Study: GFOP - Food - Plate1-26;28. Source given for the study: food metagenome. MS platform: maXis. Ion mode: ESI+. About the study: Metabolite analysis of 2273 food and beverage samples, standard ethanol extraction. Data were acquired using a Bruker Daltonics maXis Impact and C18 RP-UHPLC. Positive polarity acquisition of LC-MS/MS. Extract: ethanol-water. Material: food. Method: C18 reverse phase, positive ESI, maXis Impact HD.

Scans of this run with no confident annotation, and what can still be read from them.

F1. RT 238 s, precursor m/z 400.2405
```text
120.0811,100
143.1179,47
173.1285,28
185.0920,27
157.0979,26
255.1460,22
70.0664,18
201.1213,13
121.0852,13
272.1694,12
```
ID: By mass alone: 157.0979 C7H13N2O2+, 120.0811 C8H10N+. Formula: undetermined. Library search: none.

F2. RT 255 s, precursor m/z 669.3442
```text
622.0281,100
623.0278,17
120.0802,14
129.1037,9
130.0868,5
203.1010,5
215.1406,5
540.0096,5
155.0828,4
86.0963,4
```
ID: Tentative composition C28H50N6NaO11+. Another ion of the same compound would help confirm this. Some main peaks are unassigned, so the spectrum may be mixed.

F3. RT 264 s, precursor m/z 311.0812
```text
156.0771,100 "C6H10N3O2+ from *Nc1cc(OC)nc(OC)n1"
108.0449,38 "C6H6NO+"
156.0124,36 "C6H6NO2S+ from *S(=O)(=O)c1ccc(N)cc1"
92.0502,17 "C6H6N+ from *c1ccc(N)cc1"
311.0818,16 "C12H15N4O4S+ precursor"
154.0619,13 "C6H8N3O2+ from *Nc1cc(OC)nc(OC)n1"
245.1037,9 "C12H13N4O2+"
173.0599,8
155.0682,7
230.0796,5
```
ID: [M+H]+ of C12H14N4O4S, probably Sulfadimethoxine, COc1cc(NS(=O)(=O)c2ccc(N)cc2)nc(OC)n1. Likely class: Benzene and substituted derivatives. Confidence 0.79.
Chance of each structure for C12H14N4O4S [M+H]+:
Sulfadimethoxine, COc1cc(NS(=O)(=O)c2ccc(N)cc2)nc(OC)n1 79%
sulphamoprine, COc1cc(OC)nc(NS(=O)(=O)c2ccc(N)cc2)n1 9%
Sulfadoxine, COc1ncnc(NS(=O)(=O)c2ccc(N)cc2)c1OC 5%
something else 7%

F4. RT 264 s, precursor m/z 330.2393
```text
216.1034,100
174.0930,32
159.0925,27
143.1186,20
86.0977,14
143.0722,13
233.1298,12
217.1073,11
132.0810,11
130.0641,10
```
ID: Ion formula C16H32N3O4+; adduct and structure open. This scan alone may not settle the call.

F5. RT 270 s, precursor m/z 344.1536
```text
135.0809,100 "C9H11O+"
177.1280,86 "C12H17O+"
191.1429,34 "C13H19O+"
136.0850,12
137.0962,10 "C9H13O+"
178.1306,9
344.1529,7 "C16H26NO5S+ precursor"
163.0769,7
219.1390,6 "C14H19O2+"
192.1471,4
```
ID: Tentative composition C16H26NO5S+. Confidence 0.84.

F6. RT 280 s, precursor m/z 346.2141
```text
216.1026,100 "C13H14NO2+"
174.0936,31
159.0935,17
217.1039,14
193.1590,12 "C13H21O+"
130.0663,10 "C9H8N+"
132.0822,10 "C9H10N+"
135.0805,10 "C9H11O+"
144.0814,10 "C10H10N+"
233.1275,9
```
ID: Tentatively CCOC(=O)C(Cc1c[nH]c2ccccc12)NC(=O)C(N)CC(C)C or a related isomer (C19H27N3O3, [M+H]+). Likely class: Carboxylic acids and derivatives. Confidence 0.63.
Chance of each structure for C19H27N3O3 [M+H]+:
CCOC(=O)C(Cc1c[nH]c2ccccc12)NC(=O)C(N)CC(C)C 63%
CCOC(=O)C(Cc1c[nH]c2ccccc12)NC(=O)C(N)C(C)CC (in silico) 4%
something else 33%

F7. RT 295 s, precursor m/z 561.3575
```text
462.2670,100 "C26H40NO4S+"
337.2516,43 "C16H37N2O3S+"
524.2440,28
463.2726,24
558.2402,24
506.2289,19
202.0642,11
554.2386,10
319.2461,10 "C21H35S+"
464.2679,10 "C22H42NO7S+"
```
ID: C28H53N2O7S+; most likely C28H49NO7S as [M+NH4]+. No structure assigned. Likely class: Steroids and steroid derivatives. Confidence 0.83.

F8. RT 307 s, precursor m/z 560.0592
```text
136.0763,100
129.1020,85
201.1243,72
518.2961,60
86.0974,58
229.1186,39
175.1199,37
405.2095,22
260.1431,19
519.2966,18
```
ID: By mass alone: 136.0763 C8H10NO+, 86.0974 C5H12N+. Formula: undetermined. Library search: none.

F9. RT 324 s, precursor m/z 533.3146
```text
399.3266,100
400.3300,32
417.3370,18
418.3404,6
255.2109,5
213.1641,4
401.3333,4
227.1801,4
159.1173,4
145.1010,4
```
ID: Ion formula C27H49O8S+; adduct and structure open.

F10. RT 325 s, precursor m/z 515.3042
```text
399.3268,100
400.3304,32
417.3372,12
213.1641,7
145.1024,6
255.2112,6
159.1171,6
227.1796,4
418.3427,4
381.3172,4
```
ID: Ion formula C27H47O7S+; adduct and structure open. Another ion of the same compound would help confirm this.

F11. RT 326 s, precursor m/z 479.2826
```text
399.3263,100 "C27H43O2+"
400.3301,36
159.1169,16 "C12H15+"
213.1636,13 "C16H21+"
145.1009,12 "C11H13+"
227.1814,11
147.1189,10
199.1523,10 "C12H23S+"
173.1338,7 "C13H17+"
161.1324,7 "C12H17+"
```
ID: C27H43O5S+; most likely C27H46O7S as [M+H-2H2O]+. No structure assigned. Likely class: Steroids and steroid derivatives. Confidence 0.80.

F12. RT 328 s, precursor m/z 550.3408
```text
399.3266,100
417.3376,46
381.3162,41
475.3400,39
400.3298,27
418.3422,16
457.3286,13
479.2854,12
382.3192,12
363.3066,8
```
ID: Ion formula C27H52NO8S+; adduct and structure open. Another ion of the same compound would help confirm this.

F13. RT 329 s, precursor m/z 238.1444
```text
178.1229,100 "C11H16NO+"
136.1122,27 "C9H14N+"
148.0759,16 "C9H10NO+"
238.1451,14 "C13H20NO3+ precursor"
109.0648,12 "C7H9O+"
179.1272,11
137.0983,7
150.1282,7 "C10H16N+"
119.0867,7 "C9H11+"
162.0909,7 "C10H12NO+"
```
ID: C13H20NO3+; most likely C13H19NO3 as [M+H]+. No structure assigned. Confidence 0.85.

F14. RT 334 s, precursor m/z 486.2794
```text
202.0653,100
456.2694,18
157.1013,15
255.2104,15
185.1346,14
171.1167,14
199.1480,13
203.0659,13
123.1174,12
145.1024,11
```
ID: Neutral losses: CH2O to 456.2694. By mass alone: 171.1167 C13H15+, 157.1013 C12H13+, 123.1174 C9H15+. Formula: undetermined. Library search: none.

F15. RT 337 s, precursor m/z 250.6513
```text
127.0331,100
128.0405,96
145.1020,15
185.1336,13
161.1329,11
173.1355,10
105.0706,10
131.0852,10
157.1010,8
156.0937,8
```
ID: Formula: undetermined. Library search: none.

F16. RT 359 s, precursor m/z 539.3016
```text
441.3334,100 "C27H46NaO3+"
459.3455,80 "C27H48NaO4+"
442.3369,30
504.3156,25
460.3489,22
184.0747,8
443.3413,7
126.0211,7
505.3204,6
461.3524,6
```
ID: C27H48NaO7S+; most likely C27H48O7S as [M+Na]+. No structure assigned. This scan alone may not settle the call. Confidence 0.93.

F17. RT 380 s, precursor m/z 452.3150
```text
184.0741,100 "C5H15NO4P+"
104.1077,79 "C5H14NO+"
452.3138,42 "C22H47NO6P+ precursor"
125.0003,30 "C2H6O4P+"
86.0972,13 "C5H12N+"
105.1102,7
185.0747,6
166.0634,4 "C5H13NO3P+"
```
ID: C22H47NO6P+; most likely C22H46NO6P as [M+H]+. No structure assigned. Likely class: Glycerophospholipids. Confidence 0.94.

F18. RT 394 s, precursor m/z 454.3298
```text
184.0735,100 "C5H15NO4P+"
104.1076,85 "C5H14NO+"
454.3304,52 "C22H49NO6P+ precursor"
125.0001,33 "C2H6O4P+"
86.0975,13 "C5H12N+"
185.0769,6
105.1107,5
```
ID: Likely the lipid LPC O-14:0 (C22H48NO6P, [M+H]+). Confidence 0.80.

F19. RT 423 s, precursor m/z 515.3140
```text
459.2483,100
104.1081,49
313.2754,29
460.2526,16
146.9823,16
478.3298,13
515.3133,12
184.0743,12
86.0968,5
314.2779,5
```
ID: Tentative composition C32H44NaO4+. Another ion of the same compound would help confirm this.

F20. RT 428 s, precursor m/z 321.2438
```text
151.1124,100 "C10H15O+"
321.2444,21 "C20H33O3+ precursor"
152.1168,11
109.0654,5 "C7H9O+"
123.0793,4
265.1847,3
140.0693,3
179.1434,3
```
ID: Ion formula C20H33O3+; adduct and structure open. This scan alone may not settle the call. Confidence 0.96.
Chance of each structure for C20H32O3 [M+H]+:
12,15-Epoxy-13,14-dimethyloctadeca-12,14,16-trienoic acid, CC=Cc1oc(CCCCCCCCCCC(=O)O)c(C)c1C 40%
6-Oxocativic acid, CC1=CC(=O)C2C(C)(C)CCCC2(C)C1CCC(C)CC(=O)O 6%
something else 54%

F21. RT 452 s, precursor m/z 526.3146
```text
341.3060,100 "C21H41O3+"
342.3092,26
184.0741,25 "C5H15NO4P+"
155.0109,13 "C3H8O5P+"
354.3015,13 "C21H40NO3+"
173.0217,11 "C3H10O6P+"
98.9851,7 "H4O4P+"
88.0400,7 "C3H6NO2+"
343.3124,3
421.2723,3
```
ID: Tentatively the lipid LPS 18:0 (C24H48NO9P, [M+H]+). Confidence 0.57.

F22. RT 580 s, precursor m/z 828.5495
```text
184.0739,100
828.5498,14 "C46H80NNaO8P+ precursor"
645.4853,11
769.4753,9
770.4824,6
185.0779,6
146.9842,5 "C4H4O4P+"
646.4933,4 "C37H70NNaO4P+"
623.5027,4
```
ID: Tentative composition C46H80NNaO8P+. Likely class: Glycerophospholipids. Confidence 0.89.

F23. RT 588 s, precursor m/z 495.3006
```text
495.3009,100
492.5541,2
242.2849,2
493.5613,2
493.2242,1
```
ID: Ion formula C29H45NaO3P+; adduct and structure open. Another ion of the same compound would help confirm this.

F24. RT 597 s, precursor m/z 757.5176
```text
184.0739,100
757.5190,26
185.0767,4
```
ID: Tentative composition C41H75NO9P+. The selected precursor is its M+1 isotope peak. Confidence 0.80.

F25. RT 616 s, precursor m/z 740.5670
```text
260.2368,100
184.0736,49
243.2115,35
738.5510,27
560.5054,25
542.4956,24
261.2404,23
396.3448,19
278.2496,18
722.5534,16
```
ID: Neutral losses: C6H12O6 to 560.5054. Formula: undetermined. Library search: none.

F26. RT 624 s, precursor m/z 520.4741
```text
274.2530,100 "C19H32N+"
228.2337,47 "C14H30NO+"
257.2279,42 "C19H29+"
95.0882,31
275.2567,31
81.0713,30
145.1008,26 "C11H13+"
381.3284,16
231.2120,16 "C17H27+"
292.2653,15 "C19H34NO+"
```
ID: C33H62NO3+; most likely C33H61NO3 as [M+H]+. No structure assigned. This scan alone may not settle the call. Confidence 0.91.

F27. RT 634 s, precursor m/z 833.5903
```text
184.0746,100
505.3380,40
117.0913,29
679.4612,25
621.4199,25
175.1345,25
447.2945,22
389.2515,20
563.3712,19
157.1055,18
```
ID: By mass alone: 117.0913 C6H13O2+. Formula: undetermined. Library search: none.

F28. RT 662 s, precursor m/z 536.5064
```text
262.2546,100 "C18H32N+"
263.2559,33
280.2669,14
282.2810,11 "C18H36NO+"
281.2684,9
250.2562,8
262.2028,6
264.2585,5
256.2606,4
94.0645,4 "C6H8N+"
```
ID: Tentative composition C34H66NO3+. Another ion of the same compound would help confirm this. Confidence 0.77.

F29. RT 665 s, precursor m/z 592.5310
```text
257.2269,100 "C19H29+"
274.2535,98 "C19H32N+"
275.2425,36
292.2635,34 "C19H34NO+"
145.1015,30 "C11H13+"
300.2912,29 "C18H38NO2+"
258.2306,22
133.1016,20 "C10H13+"
159.1179,19 "C12H15+"
179.1800,19 "C13H23+"
```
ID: Tentatively the lipid Cer 37:3;O3 (C37H69NO4, [M+H]+). Confidence 0.54.

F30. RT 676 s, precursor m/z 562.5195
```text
260.2382,100 "C18H30N+"
261.2408,28
278.2511,20
284.2955,18 "C18H38NO+"
243.2123,14 "C18H27+"
310.3146,11
544.5129,10 "C36H66NO2+"
109.1005,9
559.3781,9
282.2803,8 "C18H36NO+"
```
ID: Tentatively the lipid Cer 36:3;O2 (C36H67NO3, [M+H]+). Confidence 0.70.

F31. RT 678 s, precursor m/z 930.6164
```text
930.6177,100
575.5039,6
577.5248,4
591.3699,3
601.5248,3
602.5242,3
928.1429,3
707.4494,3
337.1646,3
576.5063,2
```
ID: Formula: undetermined. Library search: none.

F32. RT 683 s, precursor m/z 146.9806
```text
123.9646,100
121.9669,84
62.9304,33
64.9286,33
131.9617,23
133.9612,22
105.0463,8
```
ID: Likely inorganic or metal-containing ion. Confidence 0.80.

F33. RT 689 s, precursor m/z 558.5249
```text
274.2518,100
284.2960,61 "C18H38NO+"
257.2260,45 "C19H29+"
275.2532,38
145.1009,29 "C11H13+"
292.2632,28 "C19H34NO+"
81.0711,16 "C6H9+"
558.5271,15 "C37H68NO2+ precursor"
159.1176,13 "C12H15+"
109.1018,13 "C8H13+"
```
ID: Tentative composition C37H68NO2+. Confidence 0.59.

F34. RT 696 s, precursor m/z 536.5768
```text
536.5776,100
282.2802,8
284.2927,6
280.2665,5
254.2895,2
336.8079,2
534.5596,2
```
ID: Tentative composition C36H74NO+. This scan alone may not settle the call.
